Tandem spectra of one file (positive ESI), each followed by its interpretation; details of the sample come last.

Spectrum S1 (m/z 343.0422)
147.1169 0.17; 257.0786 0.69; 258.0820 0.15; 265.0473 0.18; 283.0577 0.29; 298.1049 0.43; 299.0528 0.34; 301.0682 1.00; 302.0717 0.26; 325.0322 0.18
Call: Precursor loses H2O to 325.0322, CO2 to 299.0528. tR 210 s.

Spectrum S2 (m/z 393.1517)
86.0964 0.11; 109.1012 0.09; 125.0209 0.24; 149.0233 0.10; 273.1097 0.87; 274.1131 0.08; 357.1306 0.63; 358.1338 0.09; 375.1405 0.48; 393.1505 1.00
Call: Precursor loses H2O to 375.1405, 2 H2O to 357.1306. Low-mass fragments fit 109.1012 C8H13+, 86.0964 C5H12N+. tR 211 s.

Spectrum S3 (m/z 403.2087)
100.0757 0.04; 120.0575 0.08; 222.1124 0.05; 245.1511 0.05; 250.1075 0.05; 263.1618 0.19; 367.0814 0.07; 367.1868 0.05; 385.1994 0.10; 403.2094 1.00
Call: Precursor loses H2O to 385.1994, 2 H2O to 367.1868. Low-mass fragments fit 100.0757 C5H10NO+. tR 211 s.

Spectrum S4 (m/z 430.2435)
58.0654 0.33 C3H8N+; 84.0808 0.11 C5H10N+; 86.0964 0.18 C5H12N+; 123.1168 0.25 C9H15+; 143.0815 0.12; 159.0652 0.20 C7H11O4+; 216.1232 1.00 C10H18NO4+; 254.1173 0.11; 413.2183 0.13 C21H33O8+ (NH3 lost); 430.2441 0.40 C21H36NO8+ (precursor)
Call: Ion formula probably C21H36NO8+. tR 212 s.

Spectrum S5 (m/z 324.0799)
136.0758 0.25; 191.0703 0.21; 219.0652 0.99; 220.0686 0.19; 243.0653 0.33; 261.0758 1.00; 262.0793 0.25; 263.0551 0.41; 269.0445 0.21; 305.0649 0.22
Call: Probably not a sample metabolite as such: calcium adduct ion, CaC10H22NO6S+. tR 212 s.

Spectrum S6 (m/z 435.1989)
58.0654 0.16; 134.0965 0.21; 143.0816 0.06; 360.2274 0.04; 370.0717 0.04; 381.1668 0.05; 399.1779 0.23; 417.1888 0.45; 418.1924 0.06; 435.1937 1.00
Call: Candidate ion formulas, none certain: C19H27N6O6+ (73% of fragment height). Precursor loses H2O to 417.1888, 2 H2O to 399.1779, 3 H2O to 381.1668. Low-mass fragments fit 143.0816 C6H11N2O2+, 134.0965 C9H12N+, 58.0654 C3H8N+. tR 213 s.

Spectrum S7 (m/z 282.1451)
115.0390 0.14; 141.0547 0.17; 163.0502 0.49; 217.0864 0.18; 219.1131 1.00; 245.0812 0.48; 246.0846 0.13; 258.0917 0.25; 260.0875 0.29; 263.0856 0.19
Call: Ion formula probably C13H20N3O4+. tR 213 s.

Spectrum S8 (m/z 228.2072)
72.0809 1.00 C4H10N+; 86.0965 0.27 C5H12N+; 109.1013 0.31 C8H13+; 156.1384 0.71 C9H18NO+ (C3H8N2 lost); 168.1020 0.22; 183.1494 0.85 C10H19N2O+ (C2H7N lost); 196.0692 0.24; 209.1173 0.49; 210.1149 0.64; 211.1127 0.19
Call: The ion is C12H26N3O+. This scan alone may not settle the call. tR 213 s.

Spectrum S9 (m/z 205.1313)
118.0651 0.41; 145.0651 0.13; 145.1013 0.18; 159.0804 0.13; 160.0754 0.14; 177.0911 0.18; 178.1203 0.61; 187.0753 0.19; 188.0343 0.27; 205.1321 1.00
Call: Ion formula probably C10H18N2NaO+. This scan alone may not settle the call. tR 213 s.

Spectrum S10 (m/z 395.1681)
125.0210 0.26 C4H6NaO3+; 275.1255 0.98 C14H20NaO4+; 276.1288 0.10; 331.1906 0.03; 359.1464 1.00; 359.1804 0.04; 360.1497 0.13; 377.1565 0.27 C18H26NaO7+ (H2O lost); 378.1595 0.03; 395.1669 0.49 C18H28NaO8+ (precursor)
Call: C18H28NaO8+; most likely C18H28O8 as [M+Na]+. No structure assigned. tR 214 s.

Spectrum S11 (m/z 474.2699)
86.0965 0.11 C5H12N+; 99.0441 0.16 C5H7O2+; 116.1070 0.16 C6H14NO+; 123.1169 0.15 C9H15+; 159.0653 0.79 C7H11O4+; 176.0918 0.13 C7H14NO4+; 216.1232 1.00 C10H18NO4+; 439.2471 0.14; 457.2580 0.13; 474.2700 0.76 C23H40NO9+ (precursor)
Call: C23H40NO9+; most likely C23H39NO9 as [M+H]+. No structure assigned. This scan alone may not settle the call. tR 214 s.
Structure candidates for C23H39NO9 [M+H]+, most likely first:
COC(=O)CCC(=O)OCCOCCN1C(C)(C)CC(OC(=O)CCC(=O)OC)CC1(C)C (in silico): 18%
something else: 82%

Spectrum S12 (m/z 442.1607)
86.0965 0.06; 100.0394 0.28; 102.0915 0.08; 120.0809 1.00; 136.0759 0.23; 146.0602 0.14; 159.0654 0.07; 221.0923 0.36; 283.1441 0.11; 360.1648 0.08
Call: Candidate ion formulas, none certain: C22H24N3O7+ (89% of fragment height). The first would be C22H23N3O7 as [M+H]+. Under C22H24N3O7+: peaks explained: 283.1441 C17H19N2O2+, 221.0923 C11H13N2O3+, 159.0654 C7H11O4+, 146.0602 C9H8NO+, 136.0759 C8H10NO+, 120.0809 C8H10N+, 102.0915 C5H12NO+, 100.0394 C4H6NO2+, 86.0965 C5H12N+. tR 215 s.

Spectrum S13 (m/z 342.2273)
81.0700 0.29 C6H9+; 84.0807 0.28; 86.0965 0.28; 151.0728 1.00; 183.1011 0.36 C10H15O3+; 185.1324 0.27 C14H17+; 301.1442 0.37; 315.1924 0.32; 325.1795 0.62; 342.2271 0.43 C18H32NO5+ (precursor)
Call: The ion is C18H32NO5+. This scan alone may not settle the call. tR 215 s.

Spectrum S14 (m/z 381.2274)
109.1012 0.12 C8H13+; 123.0441 0.10 C7H7O2+; 145.1012 0.12 C11H13+; 187.1482 0.12 C14H19+; 205.1588 0.09 C14H21O+; 259.1330 0.14; 327.1954 0.29 C21H27O3+ (3 H2O lost); 341.1358 1.00; 345.2058 0.24 C21H29O4+ (2 H2O lost); 363.2163 0.15 C21H31O5+ (H2O lost)
Call: C21H33O6+; most likely C21H32O6 as [M+H]+. No structure assigned. tR 216 s.

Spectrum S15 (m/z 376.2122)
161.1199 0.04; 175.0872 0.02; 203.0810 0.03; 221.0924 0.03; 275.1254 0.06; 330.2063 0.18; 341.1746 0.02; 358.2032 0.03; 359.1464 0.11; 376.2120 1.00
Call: Ion formula probably C21H30NO5+. tR 216 s.

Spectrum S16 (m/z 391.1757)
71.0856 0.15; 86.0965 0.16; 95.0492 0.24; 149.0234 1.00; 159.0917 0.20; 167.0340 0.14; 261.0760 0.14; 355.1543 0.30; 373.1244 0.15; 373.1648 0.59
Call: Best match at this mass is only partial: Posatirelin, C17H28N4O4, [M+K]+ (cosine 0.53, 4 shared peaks). Precursor loses H2O to 373.1648, 2 H2O to 355.1543. Low-mass fragments fit 159.0917 C10H11N2+, 95.0492 C6H7O+, 86.0965 C5H12N+, 71.0856 C5H11+. Possible markers: 159.0917 (tryptophan immonium), 86.0965 (leucine or isoleucine immonium). tR 216 s.

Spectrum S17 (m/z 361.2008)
119.0856 0.23 C9H11+; 123.0441 0.22 C7H7O2+; 134.0964 0.23; 145.1012 0.23 C11H13+; 203.1431 0.33 C14H19O+; 221.1535 0.36 C14H21O2+; 325.1793 0.46 C21H25O3+ (2 H2O lost); 343.1517 1.00; 343.1909 0.51 C21H27O4+ (H2O lost); 361.2019 0.58 C21H29O5+ (precursor)
Call: C21H29O5+; most likely C21H28O5 as [M+H]+. No structure assigned. tR 217 s.

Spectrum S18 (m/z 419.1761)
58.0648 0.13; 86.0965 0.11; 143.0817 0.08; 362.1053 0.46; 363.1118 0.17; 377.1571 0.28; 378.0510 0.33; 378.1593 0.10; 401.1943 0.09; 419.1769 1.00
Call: Low-mass fragments fit 143.0817 C6H11N2O2+, 86.0965 C5H12N+, 58.0648 C3H8N+. Possible markers: 86.0965 (leucine or isoleucine immonium). tR 218 s.

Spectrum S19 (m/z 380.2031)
109.1013 0.08 C8H13+; 139.0728 0.13 C6H12NaO2+; 145.1013 0.08 C11H13+; 151.0728 0.49 C7H12NaO2+; 154.0499 0.86 C7H8NO3+; 168.0656 0.09 C8H10NO3+; 210.1126 1.00 C11H16NO3+; 211.1156 0.08; 345.2057 0.09; 348.1781 0.10 C17H27NNaO5+ (CH4O lost)
Call: Ion formula probably C18H31NNaO6+. Another ion of the same compound would help confirm this. tR 219 s.

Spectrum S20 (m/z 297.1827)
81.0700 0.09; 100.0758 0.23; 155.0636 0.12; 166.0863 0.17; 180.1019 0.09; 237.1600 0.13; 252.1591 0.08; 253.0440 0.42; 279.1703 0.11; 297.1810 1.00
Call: The ion is C18H26NaO2+. Another ion of the same compound would help confirm this. tR 219 s.

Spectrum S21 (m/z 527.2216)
205.0685 0.03 C6H14NaO6+; 301.1524 0.01 C15H22N2NaO3+; 363.1524 0.03 C16H24N2NaO6+; 413.1891 0.01 C17H30N2NaO8+; 416.1526 0.20 C16H27NNaO10+; 417.1565 0.02; 465.2202 0.02 C21H34N2NaO8+ (CH2O3 lost); 499.2263 0.05 C21H36N2NaO10+ (CO lost); 509.2104 0.04 C22H34N2NaO10+ (H2O lost); 527.2208 1.00 C22H36N2NaO11+ (precursor)
Call: Ion formula probably C22H36N2NaO11+. tR 220 s.

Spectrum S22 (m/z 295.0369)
72.0809 0.11; 168.1019 0.12; 241.0860 0.25; 249.0315 0.12 C13H10ClO3+ (CH2O2 lost); 251.0470 1.00 C13H12ClO3+ (CO2 lost); 259.0967 0.27; 267.0419 0.18 C13H12ClO4+ (CO lost); 277.0262 0.16 C14H10ClO4+ (H2O lost); 277.1073 0.13; 295.0369 0.52 C14H12ClO5+ (precursor)
Call: Ion formula probably C14H12ClO5+. tR 220 s.

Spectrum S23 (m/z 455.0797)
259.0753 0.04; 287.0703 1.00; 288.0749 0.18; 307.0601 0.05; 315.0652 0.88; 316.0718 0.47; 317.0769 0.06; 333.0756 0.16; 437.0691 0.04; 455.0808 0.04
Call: No confident match or formula. tR 220 s.

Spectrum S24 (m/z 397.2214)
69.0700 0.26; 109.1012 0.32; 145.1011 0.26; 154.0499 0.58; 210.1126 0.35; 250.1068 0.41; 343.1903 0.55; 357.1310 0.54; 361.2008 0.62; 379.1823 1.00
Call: Precursor loses 2 H2O to 361.2008, 3 H2O to 343.1903. Low-mass fragments fit 154.0499 C7H8NO3+, 145.1011 C11H13+, 109.1012 C8H13+, 69.0700 C5H9+. tR 221 s.

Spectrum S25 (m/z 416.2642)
145.1012 0.29 C11H13+; 159.1169 0.49 C12H15+; 187.1482 0.56 C14H19+; 201.1638 0.56 C15H21+; 227.1391 0.36; 229.1586 0.29; 247.1692 0.63; 327.1954 0.42 C21H27O3+ (H11NO4 lost); 345.2058 1.00 C21H29O4+ (H9NO3 lost); 363.2168 0.57 C21H31O5+ (2 H2O + NH3 lost)
Call: C21H38NO7+; most likely C21H34O7 as [M+NH4]+. No structure assigned. tR 222 s.

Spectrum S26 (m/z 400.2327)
86.0952 0.26; 141.0658 0.16; 143.0816 0.18; 146.0601 0.36 C9H8NO+; 161.0961 0.23 C11H13O+; 203.0802 0.22; 243.1358 0.16; 319.1539 1.00 C18H23O5+ (C2H11NO2 lost); 337.1645 0.47 C18H25O6+ (C2H9NO lost); 359.1429 0.16
Call: The ion is C20H34NO7+. This scan alone may not settle the call. tR 223 s.

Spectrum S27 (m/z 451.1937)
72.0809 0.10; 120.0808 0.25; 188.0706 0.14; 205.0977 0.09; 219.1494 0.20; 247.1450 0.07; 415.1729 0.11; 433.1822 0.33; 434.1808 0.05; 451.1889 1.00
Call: Precursor loses H2O to 433.1822, 2 H2O to 415.1729. Low-mass fragments fit 120.0808 C8H10N+, 72.0809 C4H10N+. Possible markers: 120.0808 (phenylalanine immonium). tR 223 s.

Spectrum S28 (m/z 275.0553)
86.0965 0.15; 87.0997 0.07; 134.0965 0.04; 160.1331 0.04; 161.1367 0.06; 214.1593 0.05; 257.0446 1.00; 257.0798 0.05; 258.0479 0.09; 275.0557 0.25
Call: Precursor loses H2O to 257.0446. tR 224 s.

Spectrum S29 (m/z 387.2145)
138.0525 0.07; 163.0340 0.09; 211.1443 0.08; 229.1563 0.08 C14H22NaO+; 247.1670 0.20 C14H24NaO2+; 317.1385 0.12; 335.1489 0.27; 351.1931 0.07; 369.2038 0.41 C21H30NaO4+ (H2O lost); 387.2150 1.00 C21H32NaO5+ (precursor)
Call: C21H32NaO5+; most likely C21H32O5 as [M+Na]+. No structure assigned. Likely class: Prenol lipids. tR 224 s.

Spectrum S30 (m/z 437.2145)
58.0654 0.05; 86.0964 0.04; 287.0703 0.04; 299.0702 0.06; 315.0653 0.06; 316.0723 0.08; 401.1918 0.06; 419.2042 0.56 C21H32NaO7+ (H2O lost); 420.2072 0.08; 437.2146 1.00 C21H34NaO8+ (precursor)
Call: Ion formula probably C21H34NaO8+. Another ion of the same compound would help confirm this. tR 224 s.

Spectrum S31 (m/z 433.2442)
58.0654 0.27 C3H8N+; 143.0816 0.32 C6H11N2O2+; 148.0757 0.47 C9H10NO+; 150.0914 0.48 C9H12NO+; 160.0757 1.00 C10H10NO+; 217.0974 0.32 C12H13N2O2+; 320.1603 0.13 C16H22N3O4+; 350.2114 0.29; 351.2150 0.14; 415.1734 0.51
Call: C22H33N4O5+; most likely C22H32N4O5 as [M+H]+. No structure assigned. Likely class: Carboxylic acids and derivatives. This scan alone may not settle the call. tR 224 s.

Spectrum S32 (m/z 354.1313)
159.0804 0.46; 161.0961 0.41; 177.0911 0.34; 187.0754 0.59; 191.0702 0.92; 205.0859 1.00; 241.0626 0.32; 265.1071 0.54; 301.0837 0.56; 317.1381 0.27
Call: Probably not a sample metabolite as such: calcium adduct ion, CaC11H26N2O8+. tR 225 s.

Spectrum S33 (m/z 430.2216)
121.0649 0.24 C8H9O+; 159.1169 0.93 C12H15+; 162.0549 0.47 C9H8NO2+; 164.0705 0.50 C9H10NO2+; 190.0863 0.65 C11H12NO2+; 208.0969 0.63 C11H14NO3+; 298.1801 0.91 C19H24NO2+; 312.1958 0.24 C20H26NO2+; 340.1906 1.00 C21H26NO3+ (C3H6O3 lost); 368.1859 0.33 C22H26NO4+ (C2H6O2 lost)
Call: C24H32NO6+; most likely C24H31NO6 as [M+H]+. No structure assigned. tR 225 s.

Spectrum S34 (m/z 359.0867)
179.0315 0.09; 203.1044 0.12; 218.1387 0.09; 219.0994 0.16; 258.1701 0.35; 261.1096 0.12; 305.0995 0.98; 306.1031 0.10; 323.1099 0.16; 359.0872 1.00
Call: Precursor loses HCl to 323.1099, H3PO4 to 261.1096. tR 226 s.

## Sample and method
Organism: Alternaria
Instrument: Q Exactive
Preparation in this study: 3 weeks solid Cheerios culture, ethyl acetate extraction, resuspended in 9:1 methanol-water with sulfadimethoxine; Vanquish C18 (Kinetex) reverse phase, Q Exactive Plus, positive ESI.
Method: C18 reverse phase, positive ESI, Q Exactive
Extract: ethyl acetate
Material: fungal culture extract
Time: 3 weeks
Dataset: Chemical and Genetic Fungal Diversity
